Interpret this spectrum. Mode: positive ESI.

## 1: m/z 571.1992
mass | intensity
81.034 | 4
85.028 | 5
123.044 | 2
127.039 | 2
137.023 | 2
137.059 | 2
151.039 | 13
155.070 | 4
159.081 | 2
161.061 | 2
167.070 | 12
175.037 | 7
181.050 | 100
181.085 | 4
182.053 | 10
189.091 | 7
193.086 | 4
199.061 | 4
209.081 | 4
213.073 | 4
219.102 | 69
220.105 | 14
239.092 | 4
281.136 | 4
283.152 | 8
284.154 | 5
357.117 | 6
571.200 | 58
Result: Likely formula C26H34O14 ([M+H]+, ion C26H35O14+). This scan alone may not settle the call. Eluted at 116 s.
Fragment ions: 85.028 C4H5O2+; 151.039 C8H7O3+; 167.070 C9H11O3+; 181.050 C9H9O4+; 181.085 C10H13O3+; 189.091 C12H13O2+; 199.061 C9H11O5+; 209.081 C11H13O4+; 219.102 C13H15O3+; 239.092 C12H15O5+; 281.136 C15H21O5+; 357.117 C16H21O9+; 571.200 C26H35O14+ (precursor)

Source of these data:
Organism or sample type: Homo sapiens
MS platform: Q Exactive
Time: day 7
Material: arm skin swab
Extract: ethanol-water (9:1)
Method: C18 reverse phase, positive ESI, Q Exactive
